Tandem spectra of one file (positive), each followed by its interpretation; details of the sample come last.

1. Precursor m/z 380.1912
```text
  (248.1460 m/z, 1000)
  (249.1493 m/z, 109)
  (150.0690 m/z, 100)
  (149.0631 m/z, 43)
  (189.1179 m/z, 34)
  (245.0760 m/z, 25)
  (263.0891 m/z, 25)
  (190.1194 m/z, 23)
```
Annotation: Formula candidates: C20H30NO4S+ (87% of fragment height). Mass differences fit C5H8O4 to 248.1460. RT = 3.6 min

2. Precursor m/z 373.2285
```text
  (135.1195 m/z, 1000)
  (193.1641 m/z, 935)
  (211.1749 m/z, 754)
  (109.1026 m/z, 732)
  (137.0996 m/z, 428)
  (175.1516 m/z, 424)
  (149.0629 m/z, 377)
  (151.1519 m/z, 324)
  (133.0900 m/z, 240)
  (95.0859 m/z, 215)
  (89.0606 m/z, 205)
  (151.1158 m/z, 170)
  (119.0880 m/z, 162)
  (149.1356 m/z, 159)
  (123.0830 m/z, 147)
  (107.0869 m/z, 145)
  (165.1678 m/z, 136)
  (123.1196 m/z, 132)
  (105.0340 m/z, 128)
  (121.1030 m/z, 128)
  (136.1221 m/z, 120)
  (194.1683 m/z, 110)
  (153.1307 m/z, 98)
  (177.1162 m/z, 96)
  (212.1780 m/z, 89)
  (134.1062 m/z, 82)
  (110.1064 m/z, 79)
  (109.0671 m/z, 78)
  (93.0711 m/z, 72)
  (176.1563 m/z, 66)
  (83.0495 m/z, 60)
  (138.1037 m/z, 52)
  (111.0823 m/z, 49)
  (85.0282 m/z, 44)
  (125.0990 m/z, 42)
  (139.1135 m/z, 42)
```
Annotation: Mass differences fit C6H10O5 to 211.1749, C6H12O6 to 193.1641. Low-mass fragments fit 121.1030 C9H13+, 109.1026 C8H13+, 107.0869 C8H11+, 93.0711 C7H9+, 89.0606 C4H9O2+. Commonly read as 89.0606 (polyethylene glycol unit), though other structures fit. RT = 3.6 min

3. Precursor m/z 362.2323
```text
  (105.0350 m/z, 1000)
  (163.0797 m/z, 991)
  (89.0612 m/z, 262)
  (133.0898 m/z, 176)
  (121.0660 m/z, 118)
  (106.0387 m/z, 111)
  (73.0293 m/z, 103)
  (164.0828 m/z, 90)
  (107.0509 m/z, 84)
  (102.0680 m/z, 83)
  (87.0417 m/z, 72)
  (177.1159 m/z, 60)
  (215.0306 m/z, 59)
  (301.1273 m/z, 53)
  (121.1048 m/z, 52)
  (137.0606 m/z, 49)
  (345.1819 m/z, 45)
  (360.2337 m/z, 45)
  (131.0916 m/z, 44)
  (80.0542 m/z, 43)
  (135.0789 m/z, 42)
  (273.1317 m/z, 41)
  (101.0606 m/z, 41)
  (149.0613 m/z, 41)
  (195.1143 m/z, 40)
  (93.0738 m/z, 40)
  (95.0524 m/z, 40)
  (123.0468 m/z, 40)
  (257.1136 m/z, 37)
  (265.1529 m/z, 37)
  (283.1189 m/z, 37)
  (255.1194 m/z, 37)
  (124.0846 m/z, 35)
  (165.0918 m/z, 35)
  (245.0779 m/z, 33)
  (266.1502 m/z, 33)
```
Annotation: Low-mass fragments fit 89.0612 C4H9O2+, 73.0293 C3H5O2+. Commonly read as 89.0612 (polyethylene glycol unit), though other structures fit. RT = 3.6 min

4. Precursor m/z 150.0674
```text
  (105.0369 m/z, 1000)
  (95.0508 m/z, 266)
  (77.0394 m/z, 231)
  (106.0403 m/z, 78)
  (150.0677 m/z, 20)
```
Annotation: Likely formula C7H7N3O ([M+H]+, ion C7H8N3O+). Much of the strong signal is not assigned to this ion. RT = 3.7 min

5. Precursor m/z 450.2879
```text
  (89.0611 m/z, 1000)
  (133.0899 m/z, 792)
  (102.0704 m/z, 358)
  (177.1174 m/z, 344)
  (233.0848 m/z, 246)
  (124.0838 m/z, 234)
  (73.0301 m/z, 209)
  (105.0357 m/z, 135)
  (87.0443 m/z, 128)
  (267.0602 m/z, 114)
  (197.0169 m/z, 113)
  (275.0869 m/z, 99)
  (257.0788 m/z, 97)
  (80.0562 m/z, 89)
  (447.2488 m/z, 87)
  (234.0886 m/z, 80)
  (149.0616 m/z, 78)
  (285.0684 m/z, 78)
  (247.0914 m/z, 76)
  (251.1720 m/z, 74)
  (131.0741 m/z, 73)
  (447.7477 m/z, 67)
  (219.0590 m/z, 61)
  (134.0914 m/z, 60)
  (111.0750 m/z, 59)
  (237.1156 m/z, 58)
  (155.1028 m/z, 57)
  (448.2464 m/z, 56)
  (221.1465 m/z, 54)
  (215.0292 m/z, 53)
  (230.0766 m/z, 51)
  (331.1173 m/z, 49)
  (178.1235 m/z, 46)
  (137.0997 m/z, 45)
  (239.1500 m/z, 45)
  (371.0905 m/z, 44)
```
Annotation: Low-mass fragments fit 89.0611 C4H9O2+, 87.0443 C4H7O2+, 73.0301 C3H5O2+. Commonly read as 89.0611 (polyethylene glycol unit), though other structures fit. RT = 3.8 min

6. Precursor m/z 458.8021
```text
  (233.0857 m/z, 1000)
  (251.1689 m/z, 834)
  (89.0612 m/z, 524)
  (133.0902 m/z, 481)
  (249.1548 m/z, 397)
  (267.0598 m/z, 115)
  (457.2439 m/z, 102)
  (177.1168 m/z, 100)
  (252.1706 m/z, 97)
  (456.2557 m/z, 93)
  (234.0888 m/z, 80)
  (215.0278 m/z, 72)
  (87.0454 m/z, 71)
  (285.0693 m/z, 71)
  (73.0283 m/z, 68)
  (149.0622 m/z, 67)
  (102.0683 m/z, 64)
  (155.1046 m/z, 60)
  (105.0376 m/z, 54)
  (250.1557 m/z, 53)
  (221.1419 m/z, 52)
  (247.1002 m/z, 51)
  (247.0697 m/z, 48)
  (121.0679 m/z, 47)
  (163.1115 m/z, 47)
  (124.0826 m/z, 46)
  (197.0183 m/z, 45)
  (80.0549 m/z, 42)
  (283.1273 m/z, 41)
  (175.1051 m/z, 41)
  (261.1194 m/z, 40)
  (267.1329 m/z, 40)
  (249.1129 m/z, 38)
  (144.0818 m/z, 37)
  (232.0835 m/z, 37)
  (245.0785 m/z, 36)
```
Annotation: Low-mass fragments fit 89.0612 C4H9O2+, 87.0454 C4H7O2+, 73.0283 C3H5O2+. Commonly read as 89.0612 (polyethylene glycol unit), though other structures fit. RT = 3.8 min

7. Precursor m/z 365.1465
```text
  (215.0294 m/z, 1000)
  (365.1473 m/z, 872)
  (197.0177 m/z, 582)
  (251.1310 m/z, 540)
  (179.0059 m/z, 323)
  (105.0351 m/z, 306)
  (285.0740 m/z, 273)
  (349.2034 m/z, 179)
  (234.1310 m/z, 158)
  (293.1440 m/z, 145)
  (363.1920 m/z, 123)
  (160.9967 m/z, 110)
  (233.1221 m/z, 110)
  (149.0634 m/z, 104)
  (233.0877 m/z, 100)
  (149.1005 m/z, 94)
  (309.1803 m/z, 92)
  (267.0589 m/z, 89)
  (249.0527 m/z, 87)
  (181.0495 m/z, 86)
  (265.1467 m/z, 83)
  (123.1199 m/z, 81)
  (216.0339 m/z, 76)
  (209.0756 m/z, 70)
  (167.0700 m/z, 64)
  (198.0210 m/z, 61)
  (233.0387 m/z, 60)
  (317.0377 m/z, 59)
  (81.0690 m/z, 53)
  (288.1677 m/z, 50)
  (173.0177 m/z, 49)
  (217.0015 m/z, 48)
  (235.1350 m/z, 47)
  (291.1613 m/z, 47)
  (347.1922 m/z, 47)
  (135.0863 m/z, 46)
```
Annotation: Formula candidates: C16H21N4O6+ (81% of fragment height). RT = 3.8 min

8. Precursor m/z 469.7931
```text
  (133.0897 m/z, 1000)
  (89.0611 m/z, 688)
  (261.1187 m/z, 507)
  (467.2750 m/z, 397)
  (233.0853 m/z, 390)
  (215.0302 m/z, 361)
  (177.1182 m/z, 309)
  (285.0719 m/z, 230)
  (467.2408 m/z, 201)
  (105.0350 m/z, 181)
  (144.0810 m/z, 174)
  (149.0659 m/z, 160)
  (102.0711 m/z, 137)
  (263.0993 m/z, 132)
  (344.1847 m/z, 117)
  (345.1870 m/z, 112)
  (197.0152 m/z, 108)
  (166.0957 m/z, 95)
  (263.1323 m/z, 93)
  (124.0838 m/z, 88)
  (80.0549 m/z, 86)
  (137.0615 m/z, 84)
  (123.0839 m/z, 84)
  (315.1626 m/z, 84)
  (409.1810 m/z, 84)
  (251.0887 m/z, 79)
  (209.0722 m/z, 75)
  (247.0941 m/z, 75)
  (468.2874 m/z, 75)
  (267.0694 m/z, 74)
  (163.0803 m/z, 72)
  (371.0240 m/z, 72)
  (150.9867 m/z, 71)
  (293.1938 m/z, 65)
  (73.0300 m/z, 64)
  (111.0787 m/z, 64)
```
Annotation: Low-mass fragments fit 89.0611 C4H9O2+, 73.0300 C3H5O2+. Commonly read as 89.0611 (polyethylene glycol unit), though other structures fit. RT = 3.9 min

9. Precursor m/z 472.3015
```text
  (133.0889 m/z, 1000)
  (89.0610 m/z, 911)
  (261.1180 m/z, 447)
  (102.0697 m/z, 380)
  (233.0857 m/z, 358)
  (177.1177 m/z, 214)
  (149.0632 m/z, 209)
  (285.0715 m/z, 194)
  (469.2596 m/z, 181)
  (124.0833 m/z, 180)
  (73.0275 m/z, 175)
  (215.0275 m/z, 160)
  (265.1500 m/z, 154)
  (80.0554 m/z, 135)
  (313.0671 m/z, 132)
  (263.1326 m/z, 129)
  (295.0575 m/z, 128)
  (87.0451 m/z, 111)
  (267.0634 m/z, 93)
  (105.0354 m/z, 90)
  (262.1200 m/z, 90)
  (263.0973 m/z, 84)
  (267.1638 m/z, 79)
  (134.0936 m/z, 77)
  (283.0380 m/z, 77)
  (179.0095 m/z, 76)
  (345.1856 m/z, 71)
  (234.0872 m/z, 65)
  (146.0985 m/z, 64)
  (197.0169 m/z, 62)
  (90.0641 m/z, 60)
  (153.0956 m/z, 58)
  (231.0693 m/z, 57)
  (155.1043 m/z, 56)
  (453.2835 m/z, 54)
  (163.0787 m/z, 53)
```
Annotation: Low-mass fragments fit 89.0610 C4H9O2+, 87.0451 C4H7O2+, 73.0275 C3H5O2+. Commonly read as 89.0610 (polyethylene glycol unit), though other structures fit. RT = 3.9 min

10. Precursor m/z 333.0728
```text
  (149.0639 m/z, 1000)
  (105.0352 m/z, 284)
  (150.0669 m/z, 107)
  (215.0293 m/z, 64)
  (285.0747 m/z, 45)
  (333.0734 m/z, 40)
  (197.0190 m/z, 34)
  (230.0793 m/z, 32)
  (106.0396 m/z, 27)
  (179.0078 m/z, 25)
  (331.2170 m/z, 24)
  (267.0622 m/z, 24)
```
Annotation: Formula candidates: C12H17N2O7S+ (94% of fragment height). RT = 3.9 min

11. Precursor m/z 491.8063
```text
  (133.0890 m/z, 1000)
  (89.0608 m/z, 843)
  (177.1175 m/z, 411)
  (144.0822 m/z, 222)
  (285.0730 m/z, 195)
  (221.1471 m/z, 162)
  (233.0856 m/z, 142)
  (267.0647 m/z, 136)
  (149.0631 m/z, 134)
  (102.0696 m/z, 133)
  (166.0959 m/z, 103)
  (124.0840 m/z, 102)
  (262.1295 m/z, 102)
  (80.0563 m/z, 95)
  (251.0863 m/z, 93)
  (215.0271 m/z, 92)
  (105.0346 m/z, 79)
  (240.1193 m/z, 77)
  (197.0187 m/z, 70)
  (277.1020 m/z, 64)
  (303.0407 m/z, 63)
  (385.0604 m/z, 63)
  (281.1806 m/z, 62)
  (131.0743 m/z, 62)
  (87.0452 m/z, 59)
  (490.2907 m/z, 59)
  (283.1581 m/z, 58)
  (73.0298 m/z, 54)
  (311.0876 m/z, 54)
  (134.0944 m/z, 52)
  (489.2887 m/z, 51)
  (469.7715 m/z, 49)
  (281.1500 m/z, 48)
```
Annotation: Low-mass fragments fit 89.0608 C4H9O2+, 87.0452 C4H7O2+, 73.0298 C3H5O2+. Commonly read as 89.0608 (polyethylene glycol unit), though other structures fit. RT = 3.9 min

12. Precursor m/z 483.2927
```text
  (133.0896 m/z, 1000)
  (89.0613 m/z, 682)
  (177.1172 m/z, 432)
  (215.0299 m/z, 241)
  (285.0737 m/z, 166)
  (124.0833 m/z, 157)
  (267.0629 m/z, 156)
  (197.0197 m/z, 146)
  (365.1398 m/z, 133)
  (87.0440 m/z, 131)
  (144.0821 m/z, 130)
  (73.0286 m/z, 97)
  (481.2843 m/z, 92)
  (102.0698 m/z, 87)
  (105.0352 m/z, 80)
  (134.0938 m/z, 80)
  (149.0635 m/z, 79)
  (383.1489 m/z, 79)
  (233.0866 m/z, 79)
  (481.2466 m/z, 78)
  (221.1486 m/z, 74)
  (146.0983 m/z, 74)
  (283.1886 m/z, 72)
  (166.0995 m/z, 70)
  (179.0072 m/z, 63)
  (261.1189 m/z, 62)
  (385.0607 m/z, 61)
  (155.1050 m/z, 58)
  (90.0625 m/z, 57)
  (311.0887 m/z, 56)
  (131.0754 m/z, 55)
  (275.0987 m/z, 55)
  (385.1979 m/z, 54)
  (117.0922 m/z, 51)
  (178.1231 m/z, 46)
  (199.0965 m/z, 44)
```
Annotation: Low-mass fragments fit 89.0613 C4H9O2+, 87.0440 C4H7O2+, 73.0286 C3H5O2+. Commonly read as 89.0613 (polyethylene glycol unit), though other structures fit. RT = 3.9 min

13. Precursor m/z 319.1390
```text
  (256.1055 m/z, 1000) C14H14N3O2+ (loss of CH5NO2)
  (214.0921 m/z, 480)
  (228.1100 m/z, 389)
  (188.0754 m/z, 342)
  (302.1101 m/z, 267)
  (149.0645 m/z, 259)
  (148.0805 m/z, 256)
  (162.0605 m/z, 214)
  (105.0356 m/z, 211) C7H5O+
  (151.0713 m/z, 147) C4H11N2O4+
  (255.1197 m/z, 147)
  (200.1149 m/z, 144)
  (150.0676 m/z, 135)
  (227.1250 m/z, 128)
  (194.0872 m/z, 122)
  (166.0544 m/z, 121)
  (123.0814 m/z, 121) C8H11O+
  (257.1088 m/z, 116)
  (138.0567 m/z, 112) C7H8NO2+
  (215.0266 m/z, 98)
  (136.0779 m/z, 95)
  (160.0810 m/z, 90)
  (134.0659 m/z, 90)
  (166.0890 m/z, 75)
  (200.0835 m/z, 73)
  (135.0836 m/z, 68)
  (179.0094 m/z, 67)
  (241.0950 m/z, 67) C9H13N4O4+ (loss of C6H6)
  (105.0737 m/z, 66)
  (106.0373 m/z, 65)
  (257.1334 m/z, 58)
  (229.1114 m/z, 57)
  (187.0987 m/z, 55) C10H11N4+
  (215.0991 m/z, 55)
  (284.0999 m/z, 54)
  (123.0487 m/z, 53)
```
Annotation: Ion formula probably C15H19N4O4+. This scan alone may not settle the call. Confidence 0.72. RT = 3.9 min

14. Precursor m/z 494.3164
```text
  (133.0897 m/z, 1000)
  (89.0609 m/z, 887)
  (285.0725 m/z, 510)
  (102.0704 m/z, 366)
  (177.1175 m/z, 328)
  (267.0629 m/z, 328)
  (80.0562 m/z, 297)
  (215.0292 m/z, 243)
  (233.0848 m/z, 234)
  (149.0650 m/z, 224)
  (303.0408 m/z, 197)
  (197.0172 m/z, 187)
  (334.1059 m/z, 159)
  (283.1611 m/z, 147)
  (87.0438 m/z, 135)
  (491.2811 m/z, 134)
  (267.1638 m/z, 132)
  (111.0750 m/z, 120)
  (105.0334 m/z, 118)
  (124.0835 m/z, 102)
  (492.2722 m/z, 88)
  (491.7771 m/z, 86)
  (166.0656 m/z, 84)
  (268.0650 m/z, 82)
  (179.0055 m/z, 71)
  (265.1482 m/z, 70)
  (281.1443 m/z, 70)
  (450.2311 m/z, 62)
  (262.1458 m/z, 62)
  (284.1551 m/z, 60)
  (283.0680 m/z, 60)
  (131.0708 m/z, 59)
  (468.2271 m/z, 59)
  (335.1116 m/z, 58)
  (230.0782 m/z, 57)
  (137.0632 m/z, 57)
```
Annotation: Low-mass fragments fit 89.0609 C4H9O2+, 87.0438 C4H7O2+. Commonly read as 89.0609 (polyethylene glycol unit), though other structures fit. RT = 3.9 min

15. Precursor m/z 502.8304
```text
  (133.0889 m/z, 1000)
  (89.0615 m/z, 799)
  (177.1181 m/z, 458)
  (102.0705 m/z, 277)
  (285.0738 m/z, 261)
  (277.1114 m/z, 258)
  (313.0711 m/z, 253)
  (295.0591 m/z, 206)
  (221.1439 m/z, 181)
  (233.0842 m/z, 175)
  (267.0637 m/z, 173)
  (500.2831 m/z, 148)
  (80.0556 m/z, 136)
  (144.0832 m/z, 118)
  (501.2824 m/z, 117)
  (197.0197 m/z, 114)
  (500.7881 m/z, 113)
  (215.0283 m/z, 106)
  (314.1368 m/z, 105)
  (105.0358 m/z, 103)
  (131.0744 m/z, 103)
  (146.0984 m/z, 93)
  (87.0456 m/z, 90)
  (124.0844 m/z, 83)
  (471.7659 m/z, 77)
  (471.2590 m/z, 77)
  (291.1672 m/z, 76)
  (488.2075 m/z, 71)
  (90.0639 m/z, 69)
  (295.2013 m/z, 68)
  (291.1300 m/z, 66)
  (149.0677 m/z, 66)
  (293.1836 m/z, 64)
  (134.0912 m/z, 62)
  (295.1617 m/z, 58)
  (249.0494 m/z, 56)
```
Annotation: Low-mass fragments fit 89.0615 C4H9O2+, 87.0456 C4H7O2+. Commonly read as 89.0615 (polyethylene glycol unit), though other structures fit. RT = 3.9 min

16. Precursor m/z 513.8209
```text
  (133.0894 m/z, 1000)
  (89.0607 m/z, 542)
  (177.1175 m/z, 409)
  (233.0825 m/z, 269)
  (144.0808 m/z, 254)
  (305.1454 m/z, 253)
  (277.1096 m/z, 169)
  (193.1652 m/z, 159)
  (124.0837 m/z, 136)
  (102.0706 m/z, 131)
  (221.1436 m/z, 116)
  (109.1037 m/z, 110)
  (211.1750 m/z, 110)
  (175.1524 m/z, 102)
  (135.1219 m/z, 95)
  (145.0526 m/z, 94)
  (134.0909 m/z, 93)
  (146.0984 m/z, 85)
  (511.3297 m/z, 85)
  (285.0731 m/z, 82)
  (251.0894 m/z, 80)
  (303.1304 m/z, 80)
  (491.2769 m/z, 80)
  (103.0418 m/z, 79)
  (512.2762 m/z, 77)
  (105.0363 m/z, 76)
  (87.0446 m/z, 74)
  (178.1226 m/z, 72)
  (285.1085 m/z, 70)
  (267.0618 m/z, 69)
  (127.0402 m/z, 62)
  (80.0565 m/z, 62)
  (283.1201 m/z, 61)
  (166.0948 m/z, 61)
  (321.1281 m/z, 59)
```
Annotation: Low-mass fragments fit 89.0607 C4H9O2+, 87.0446 C4H7O2+. Commonly read as 89.0607 (polyethylene glycol unit), though other structures fit. RT = 3.9 min

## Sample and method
Sample origin: Homo sapiens
MS platform: maXis
Preparation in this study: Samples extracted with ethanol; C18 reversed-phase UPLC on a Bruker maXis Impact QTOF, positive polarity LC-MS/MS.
Material: feces
Clinical group: healthy late preterm infant
Method: C18 RP-UPLC maXis Impact positive mode
Tags: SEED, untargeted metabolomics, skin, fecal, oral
